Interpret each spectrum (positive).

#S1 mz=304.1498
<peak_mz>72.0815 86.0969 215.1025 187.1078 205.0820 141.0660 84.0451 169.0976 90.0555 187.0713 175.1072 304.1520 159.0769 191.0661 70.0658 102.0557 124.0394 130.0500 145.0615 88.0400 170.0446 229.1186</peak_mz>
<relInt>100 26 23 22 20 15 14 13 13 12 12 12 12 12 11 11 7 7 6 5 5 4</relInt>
<ion>"C4H10N+" "C5H12N+" "C9H15N2O4+" "C8H15N2O3+" "C7H13N2O5+" "C6H9N2O2+" "C4H6NO+" "C8H13N2O2+" "C3H8NO2+" "C7H11N2O4+" "C7H15N2O3+" "C12H22N3O6+ precursor" "C6H11N2O3+" "C6H11N2O5+" "C4H8N+" "C4H8NO2+" "C6H6NO2+" "C5H8NO3+" "C5H9N2O3+" "C3H6NO2+" "C7H8NO4+" "C10H17N2O4+"</ion>
Annotation: C12H22N3O6+; most likely C12H21N3O6 as [M+H]+. No structure assigned. (p = 0.96). It comes off at 2.2 min.
Candidates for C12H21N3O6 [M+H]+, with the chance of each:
Val-Asp-Ala, CC(NC(=O)C(CC(=O)O)NC(=O)C(N)C(C)C)C(=O)O, p=30%
something else, p=70%

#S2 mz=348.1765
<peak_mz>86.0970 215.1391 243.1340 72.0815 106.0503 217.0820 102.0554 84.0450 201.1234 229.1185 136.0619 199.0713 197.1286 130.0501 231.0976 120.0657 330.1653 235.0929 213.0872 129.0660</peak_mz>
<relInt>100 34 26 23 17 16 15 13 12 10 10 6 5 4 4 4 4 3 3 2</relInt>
<ion>"C5H12N+" "C10H19N2O3+" "C11H19N2O4+" "C4H10N+" "C3H8NO3+" "C8H13N2O5+" "C4H8NO2+" "C4H6NO+" "C9H17N2O3+" "C10H17N2O4+" "" "C8H11N2O4+" "C10H17N2O2+" "C5H8NO3+" "C9H15N2O5+" "" "" "" "" ""</ion>
Annotation: [M+H]+ of C14H25N3O7; a weak lead is Glu-Leu-Ser, CC(C)CC(NC(=O)C(N)CCC(=O)O)C(=O)NC(CO)C(=O)O or something close to it. Class: Polypeptides. (p = 0.50). It comes off at 2.2 min.
Candidates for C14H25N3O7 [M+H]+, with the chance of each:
Glu-Leu-Ser, CC(C)CC(NC(=O)C(N)CCC(=O)O)C(=O)NC(CO)C(=O)O, p=4%
Leu-Glu-Ser, CC(C)CC(N)C(=O)NC(CCC(=O)O)C(=O)NC(CO)C(=O)O, p=4%
Ile-Glu-Ser, CCC(C)C(N)C(=O)NC(CCC(=O)O)C(=O)NC(CO)C(=O)O, p=4%
something else, p=88%

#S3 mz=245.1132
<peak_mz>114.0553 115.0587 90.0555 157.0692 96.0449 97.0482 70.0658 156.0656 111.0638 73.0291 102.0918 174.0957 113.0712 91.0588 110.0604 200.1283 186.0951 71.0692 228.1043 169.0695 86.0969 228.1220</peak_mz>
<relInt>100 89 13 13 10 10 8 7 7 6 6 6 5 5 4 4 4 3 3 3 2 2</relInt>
<ion>"C5H8NO2+" "" "C3H8NO2+" "" "C5H6NO+" "" "C4H8N+" "C7H10NO3+" "" "C3H5O2+" "C5H12NO+" "" "C5H9N2O+" "" "C6H8NO+" "" "" "" "" "" "" ""</ion>
Annotation: Tentative composition C10H17N2O5+. Another ion of the same compound would help confirm this. (p = 0.83). It comes off at 2.3 min.

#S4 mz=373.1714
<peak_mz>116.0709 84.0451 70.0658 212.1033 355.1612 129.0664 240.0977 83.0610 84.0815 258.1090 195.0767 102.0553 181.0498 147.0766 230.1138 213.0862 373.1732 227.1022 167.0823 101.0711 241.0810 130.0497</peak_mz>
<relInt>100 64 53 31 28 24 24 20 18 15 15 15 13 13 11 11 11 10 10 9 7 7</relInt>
<ion>"C5H10NO2+" "C4H6NO+" "C4H8N+" "C9H14N3O3+" "C15H23N4O6+" "C5H9N2O2+" "C10H14N3O4+" "C4H7N2+" "C5H10N+" "C10H16N3O5+" "C9H11N2O3+" "C4H8NO2+" "C9H9O4+" "C5H11N2O3+" "C9H16N3O4+" "" "C15H25N4O7+ precursor" "C10H15N2O4+" "C8H11N2O2+" "C4H9N2O+" "" "C5H8NO3+"</ion>
Annotation: C15H25N4O7+; most likely C15H24N4O7 as [M+H]+. No structure assigned. (p = 0.80). It comes off at 2.3 min.
Candidates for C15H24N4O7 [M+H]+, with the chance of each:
Glu-Gln-Pro, NC(=O)CCC(NC(=O)C(N)CCC(=O)O)C(=O)N1CCCC1C(=O)O, p=14%
Gln-Glu-Pro, NC(=O)CCC(N)C(=O)NC(CCC(=O)O)C(=O)N1CCCC1C(=O)O, p=11%
something else, p=75%

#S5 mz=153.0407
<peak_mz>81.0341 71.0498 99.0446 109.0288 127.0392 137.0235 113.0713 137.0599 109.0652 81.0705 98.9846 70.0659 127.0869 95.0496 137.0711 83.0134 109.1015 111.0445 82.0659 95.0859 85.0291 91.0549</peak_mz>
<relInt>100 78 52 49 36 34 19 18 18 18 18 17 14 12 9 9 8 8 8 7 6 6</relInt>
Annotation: Tentative composition C5H5N4O2+. A better scan would help confirm this. Much of the strong signal is not assigned to this ion. It comes off at 2.3 min.

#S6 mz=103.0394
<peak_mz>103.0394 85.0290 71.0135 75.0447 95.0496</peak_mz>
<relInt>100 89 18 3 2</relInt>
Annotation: Losses from the precursor: H2O to 85.0290, CH4O to 71.0135. Small ions: 85.0290 C4H5O2+. It comes off at 2.3 min.

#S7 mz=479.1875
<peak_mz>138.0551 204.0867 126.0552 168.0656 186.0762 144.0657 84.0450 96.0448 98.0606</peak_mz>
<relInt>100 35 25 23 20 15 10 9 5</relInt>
<ion>"C7H8NO2+" "C8H14NO5+" "C6H8NO2+" "C8H10NO3+" "C8H12NO4+" "C6H10NO3+" "C4H6NO+" "C5H6NO+" "C5H8NO+"</ion>
Annotation: [M+H-H2O]+ of C19H32N2O13; probably (NAG)(NAM)-None, CC(=O)NC1C(OC2C(CO)OC(O)C(NC(C)=O)C2OC(C)C(=O)O)OC(CO)C(O)C1O or a near isomer. (p = 0.82). It comes off at 2.3 min.
Candidates, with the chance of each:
(NAG)(NAM)-None, CC(=O)NC1C(OC2C(CO)OC(O)C(NC(C)=O)C2OC(C)C(=O)O)OC(CO)C(O)C1O as [M+H-H2O]+, p=24%
(NAG)(anNAM)-None, CC(=O)NC1C(OC2C3COC(O3)C(NC(C)=O)C2OC(C)C(=O)O)OC(CO)C(O)C1O as [M+H]+, p=7%
beta-MurNAc-(1->4)-GlcpNAc, CC(=O)NC1C(O)OC(CO)C(OC2OC(CO)C(O)C(OC(C)C(=O)O)C2NC(C)=O)C1O as [M+H-H2O]+, p=7%
CC(=O)NC1C(OC(=O)C(C)OC2C(O)C(CO)OC(O)C2NC(C)=O)OC(CO)C(O)C1O as [M+H-H2O]+, p=3%
something else, p=59%

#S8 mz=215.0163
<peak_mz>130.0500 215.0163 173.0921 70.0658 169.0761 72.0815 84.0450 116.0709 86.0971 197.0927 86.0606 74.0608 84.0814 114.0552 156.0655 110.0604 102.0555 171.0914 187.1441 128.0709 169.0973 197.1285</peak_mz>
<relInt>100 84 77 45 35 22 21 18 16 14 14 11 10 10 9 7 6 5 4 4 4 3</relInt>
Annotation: Not annotated. It comes off at 2.3 min.

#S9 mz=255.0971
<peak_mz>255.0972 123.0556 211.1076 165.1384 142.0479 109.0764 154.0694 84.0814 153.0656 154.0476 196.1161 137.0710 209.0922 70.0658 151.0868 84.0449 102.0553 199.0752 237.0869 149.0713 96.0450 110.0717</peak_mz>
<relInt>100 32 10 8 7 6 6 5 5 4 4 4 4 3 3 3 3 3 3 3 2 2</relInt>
<ion>"C11H15N2O5+ precursor" "C6H7N2O+" "C10H15N2O3+" "" "" "C6H9N2+" "" "C5H10N+" "C7H9N2O2+" "" "" "C7H9N2O+" "C10H13N2O3+" "C4H8N+" "C8H11N2O+" "C4H6NO+" "C4H8NO2+" "" "C11H13N2O4+" "C8H9N2O+" "C5H6NO+" ""</ion>
Annotation: Tentative composition C11H15N2O5+. (p = 0.68). It comes off at 2.4 min.

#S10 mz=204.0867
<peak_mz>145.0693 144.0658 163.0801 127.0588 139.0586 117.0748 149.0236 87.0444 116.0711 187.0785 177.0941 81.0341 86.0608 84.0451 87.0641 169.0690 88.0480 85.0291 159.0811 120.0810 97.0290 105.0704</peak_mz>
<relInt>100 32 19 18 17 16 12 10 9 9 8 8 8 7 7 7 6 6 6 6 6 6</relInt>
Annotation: C8H14NO5+; most likely C8H13NO5 as [M+H]+. No structure assigned. Much of the strong signal is not assigned to this ion. It comes off at 2.4 min.

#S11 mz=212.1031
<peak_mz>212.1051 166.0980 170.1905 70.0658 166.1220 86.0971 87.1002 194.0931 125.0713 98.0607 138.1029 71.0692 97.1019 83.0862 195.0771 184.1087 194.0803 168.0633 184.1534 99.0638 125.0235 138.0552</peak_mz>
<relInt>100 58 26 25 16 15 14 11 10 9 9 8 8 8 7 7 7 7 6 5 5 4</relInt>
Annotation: Losses from the precursor: NH3 to 195.0771, H2O to 194.0931, CH2O2 to 166.0980, C2H2O3 to 138.1029. Small ions: 166.0980 C8H12N3O+, 138.1029 C7H12N3+, 138.0552 C7H8NO2+, 125.0713 C6H9N2O+, 125.0235 C6H5O3+, 98.0607 C5H8NO+, 86.0971 C5H12N+, 83.0862 C6H11+. It comes off at 2.4 min.

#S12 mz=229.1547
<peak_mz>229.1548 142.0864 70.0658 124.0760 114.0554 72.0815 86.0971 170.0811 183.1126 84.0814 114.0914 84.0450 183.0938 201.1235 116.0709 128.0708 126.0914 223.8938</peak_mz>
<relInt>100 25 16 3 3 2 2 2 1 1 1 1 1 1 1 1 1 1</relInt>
<ion>"C11H21N2O3+ precursor" "C7H12NO2+" "C4H8N+" "C7H10NO+" "C5H8NO2+" "C4H10N+" "C5H12N+" "C8H12NO3+" "C9H15N2O2+" "" "" "" "" "" "" "" "" ""</ion>
Annotation: [M]+ of C11H21N2O3; a weak lead is Tmap, CC(C(=O)N1CCCC1C(=O)[O-])[N+](C)(C)C or something close to it. (p = 0.51). It comes off at 2.5 min.
Candidates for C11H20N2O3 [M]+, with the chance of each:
Tmap, CC(C(=O)N1CCCC1C(=O)[O-])[N+](C)(C)C, p=39%
something else, p=61%

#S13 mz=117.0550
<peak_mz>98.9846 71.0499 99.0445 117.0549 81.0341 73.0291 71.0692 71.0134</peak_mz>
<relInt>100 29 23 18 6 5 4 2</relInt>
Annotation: C5H9O3+; most likely C5H8O3 as [M+H]+. No structure assigned. Much of the strong signal is not assigned to this ion. It comes off at 2.5 min.

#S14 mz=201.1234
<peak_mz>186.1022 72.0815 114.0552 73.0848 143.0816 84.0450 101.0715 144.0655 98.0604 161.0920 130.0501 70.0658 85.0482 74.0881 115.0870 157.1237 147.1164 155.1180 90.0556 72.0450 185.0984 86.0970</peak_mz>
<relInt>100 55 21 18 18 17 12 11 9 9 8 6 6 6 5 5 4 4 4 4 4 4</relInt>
<ion>"" "C4H10N+" "C5H8NO2+" "" "C6H11N2O2+" "C4H6NO+" "C4H9N2O+" "C6H10NO3+" "C5H8NO+" "C6H13N2O3+" "C5H8NO3+" "C4H8N+" "" "" "C5H11N2O+" "" "" "C8H15N2O+" "C3H8NO2+" "" "" ""</ion>
Annotation: The ion is C9H17N2O3+. A better scan would help confirm this. (p = 0.96). It comes off at 2.5 min.
Candidates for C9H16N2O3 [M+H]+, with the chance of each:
2-amino-5-oxo-5-pyrrolidin-1-ylpentanoic acid, NC(CCC(=O)N1CCCC1)C(=O)O (in silico), p=17%
something else, p=83%

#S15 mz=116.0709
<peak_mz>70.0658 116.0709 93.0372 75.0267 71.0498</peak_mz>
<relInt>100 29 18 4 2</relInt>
<ion>"C4H8N+" "C5H10NO2+ precursor" "" "" ""</ion>
Annotation: [M+H]+ of C5H9NO2; probably Proline, O=C(O)C1CCCN1 or a near isomer. (p = 0.71). It comes off at 2.6 min.
Candidates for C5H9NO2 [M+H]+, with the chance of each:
Proline, O=C(O)C1CCCN1, p=18%
something else, p=82%

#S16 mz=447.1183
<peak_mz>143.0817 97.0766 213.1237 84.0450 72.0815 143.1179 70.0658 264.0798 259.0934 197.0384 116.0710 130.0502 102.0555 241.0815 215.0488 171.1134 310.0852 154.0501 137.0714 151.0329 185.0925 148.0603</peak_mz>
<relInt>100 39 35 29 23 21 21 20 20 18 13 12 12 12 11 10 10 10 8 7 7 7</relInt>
<ion>"C6H11N2O2+" "C5H9N2+" "C10H17N2O3+" "C4H6NO+" "C4H10N+" "C7H15N2O+" "C4H8N+" "C12H14N3O2S+" "C10H15N2O6+" "" "C5H10NO2+" "C5H8NO3+" "C4H8NO2+" "C10H13N2O5+" "" "C8H15N2O2+" "" "C7H8NO3+" "C7H9N2O+" "C7H7N2S+" "C8H13N2O3+" "C5H10NO4+"</ion>
Annotation: [M+H]+ of C16H22N4O9S; probably Cephamycin C, COC1(NC(=O)CCCC(N)C(=O)O)C(=O)N2C(C(=O)O)=C(COC(N)=O)CSC21 or a near isomer. (p = 0.75). It comes off at 2.6 min.
Candidates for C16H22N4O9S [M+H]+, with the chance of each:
Cephamycin C, COC1(NC(=O)CCCC(N)C(=O)O)C(=O)N2C(C(=O)O)=C(COC(N)=O)CSC21, p=43%
COC1(NC(=O)CCCC(N)C(=O)O)C(=O)N2C(C(=O)O)C(COC(N)=O)=CSC21, p=9%
COC1C(=O)N2C(C(=O)O)=C(COC(N)=O)C(NC(=O)CCCC(N)C(=O)O)SC12, p=4%
something else, p=44%

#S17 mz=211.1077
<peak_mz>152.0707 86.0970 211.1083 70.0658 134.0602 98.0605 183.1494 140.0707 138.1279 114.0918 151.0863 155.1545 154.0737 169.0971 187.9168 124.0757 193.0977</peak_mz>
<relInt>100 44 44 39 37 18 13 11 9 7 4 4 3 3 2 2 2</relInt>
<ion>"C8H10NO2+" "C5H12N+" "C10H15N2O3+ precursor" "C4H8N+" "C8H8NO+" "C5H8NO+" "" "C7H10NO2+" "" "C6H12NO+" "C8H11N2O+" "" "" "" "" "" ""</ion>
Annotation: [M+H]+ of C10H14N2O3; best candidate, uncertain: CC(=O)NCc1c(CO)cnc(C)c1O. (p = 0.60). It comes off at 2.6 min.
Candidates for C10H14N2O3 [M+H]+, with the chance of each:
CC(=O)NCc1c(CO)cnc(C)c1O, p=60%
CC(=O)NCc1c(C)cc(C)n(O)c1=O, p=4%
something else, p=36%

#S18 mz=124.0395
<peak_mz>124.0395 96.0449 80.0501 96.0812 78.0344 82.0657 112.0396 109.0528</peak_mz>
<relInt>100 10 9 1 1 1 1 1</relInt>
<ion>"C6H6NO2+ precursor" "C5H6NO+" "C5H6N+" "" "C5H4N+" "" "" ""</ion>
Annotation: [M+H]+ of C6H5NO2; probably nicotinic acid, O=C(O)c1cccnc1 or a near isomer. Class: Pyridines and derivatives. (p = 0.74). It comes off at 2.7 min.
Candidates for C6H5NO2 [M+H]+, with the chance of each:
nicotinic acid, O=C(O)c1cccnc1, p=47%
Isonicotinic acid, O=C(O)c1ccncc1, p=7%
1,4-dihydrofuro[3,4-b]pyrrol-6-one, O=C1OCc2cc[nH]c21, p=3%
something else, p=43%

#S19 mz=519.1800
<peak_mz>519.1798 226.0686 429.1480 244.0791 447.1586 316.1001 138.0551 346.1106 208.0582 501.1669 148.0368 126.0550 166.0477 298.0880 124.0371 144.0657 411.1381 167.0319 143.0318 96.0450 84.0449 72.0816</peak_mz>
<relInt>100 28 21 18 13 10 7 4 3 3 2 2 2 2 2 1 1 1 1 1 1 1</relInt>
<ion>"C19H32N2NaO13+ precursor" "C8H13NNaO5+" "C16H26N2NaO10+" "C8H15NNaO6+" "C16H28N2NaO11+" "C11H19NNaO8+" "C7H8NO2+" "C12H21NNaO9+" "C8H11NNaO4+" "" "C6H7NNaO2+" "C6H8NO2+" "C6H9NNaO3+" "" "C4H7NNaO2+" "C6H10NO3+" "C16H24N2NaO9+" "" "" "" "" ""</ion>
Annotation: Likely (NAG)(NAM)-None, CC(=O)NC1C(OC2C(CO)OC(O)C(NC(C)=O)C2OC(C)C(=O)O)OC(CO)C(O)C1O (C19H32N2O13, [M+Na]+). (p = 0.75). It comes off at 2.7 min.
Candidates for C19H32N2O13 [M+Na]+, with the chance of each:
(NAG)(NAM)-None, CC(=O)NC1C(OC2C(CO)OC(O)C(NC(C)=O)C2OC(C)C(=O)O)OC(CO)C(O)C1O, p=75%
CC(=O)NC(C=O)C(OC(C)C(=O)O)C(OC1OC(CO)C(O)C(O)C1NC(C)=O)C(O)CO, p=10%
beta-MurNAc-(1->4)-GlcpNAc, CC(=O)NC1C(O)OC(CO)C(OC2OC(CO)C(O)C(OC(C)C(=O)O)C2NC(C)=O)C1O, p=3%
something else, p=12%

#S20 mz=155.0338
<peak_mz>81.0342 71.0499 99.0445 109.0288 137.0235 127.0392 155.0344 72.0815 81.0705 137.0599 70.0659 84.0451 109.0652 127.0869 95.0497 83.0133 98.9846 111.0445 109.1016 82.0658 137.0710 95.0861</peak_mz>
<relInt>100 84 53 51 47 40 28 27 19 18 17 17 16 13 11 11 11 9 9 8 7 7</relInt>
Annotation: Losses from the precursor: H2O to 137.0235, CO to 127.0392, CH2O2 to 109.0288, C2H2O3 to 81.0342. Small ions: 127.0392 C6H7O3+, 111.0445 C6H7O2+, 109.0288 C6H5O2+, 99.0445 C5H7O2+, 95.0497 C6H7O+, 83.0133 C4H3O2+, 81.0342 C5H5O+. It comes off at 2.7 min.

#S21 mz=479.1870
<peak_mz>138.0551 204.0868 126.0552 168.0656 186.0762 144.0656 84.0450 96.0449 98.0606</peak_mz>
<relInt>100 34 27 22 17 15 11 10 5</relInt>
<ion>"C7H8NO2+" "C8H14NO5+" "C6H8NO2+" "C8H10NO3+" "C8H12NO4+" "C6H10NO3+" "C4H6NO+" "C5H6NO+" "C5H8NO+"</ion>
Annotation: [M+H-H2O]+ of C19H32N2O13; probably (NAG)(NAM)-None, CC(=O)NC1C(OC2C(CO)OC(O)C(NC(C)=O)C2OC(C)C(=O)O)OC(CO)C(O)C1O or a near isomer. (p = 0.82). It comes off at 2.7 min.
Candidates, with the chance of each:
(NAG)(NAM)-None, CC(=O)NC1C(OC2C(CO)OC(O)C(NC(C)=O)C2OC(C)C(=O)O)OC(CO)C(O)C1O as [M+H-H2O]+, p=24%
(NAG)(anNAM)-None, CC(=O)NC1C(OC2C3COC(O3)C(NC(C)=O)C2OC(C)C(=O)O)OC(CO)C(O)C1O as [M+H]+, p=7%
beta-MurNAc-(1->4)-GlcpNAc, CC(=O)NC1C(O)OC(CO)C(OC2OC(CO)C(O)C(OC(C)C(=O)O)C2NC(C)=O)C1O as [M+H-H2O]+, p=7%
CC(=O)NC1C(OC(=O)C(C)OC2C(O)C(CO)OC(O)C2NC(C)=O)OC(CO)C(O)C1O as [M+H-H2O]+, p=3%
something else, p=59%

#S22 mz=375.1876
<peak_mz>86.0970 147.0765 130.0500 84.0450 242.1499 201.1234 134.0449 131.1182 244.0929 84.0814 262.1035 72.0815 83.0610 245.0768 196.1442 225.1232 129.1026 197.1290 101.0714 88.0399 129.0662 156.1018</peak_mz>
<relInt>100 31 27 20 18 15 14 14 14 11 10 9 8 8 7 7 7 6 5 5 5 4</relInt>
<ion>"C5H12N+" "C5H11N2O3+" "C5H8NO3+" "C4H6NO+" "C11H20N3O3+" "C9H17N2O3+" "C4H8NO4+" "C6H15N2O+" "C9H14N3O5+" "C5H10N+" "C9H16N3O6+" "C4H10N+" "C4H7N2+" "C9H13N2O6+" "C10H18N3O+" "C11H17N2O3+" "C6H13N2O+" "C10H17N2O2+" "C4H9N2O+" "C3H6NO2+" "C5H9N2O2+" "C8H14NO2+"</ion>
Annotation: [M+H]+ of C15H26N4O7; a weak lead is Leu-Asp-Gln, CC(C)CC(N)C(=O)NC(CC(=O)O)C(=O)NC(CCC(N)=O)C(=O)O or something close to it. Class: Polypeptides. (p = 0.52). It comes off at 2.7 min.
Candidates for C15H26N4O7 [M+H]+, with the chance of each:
Leu-Asp-Gln, CC(C)CC(N)C(=O)NC(CC(=O)O)C(=O)NC(CCC(N)=O)C(=O)O, p=16%
something else, p=84%

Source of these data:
Organism: Streptomyces clavuligerus
MS platform: Q Exactive
Sample: medium: SY; extract: PBS; genotype: wild type
Title: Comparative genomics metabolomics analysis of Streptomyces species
Tags: Clavulanic acid, Streptomyces, Microbial metabolomics
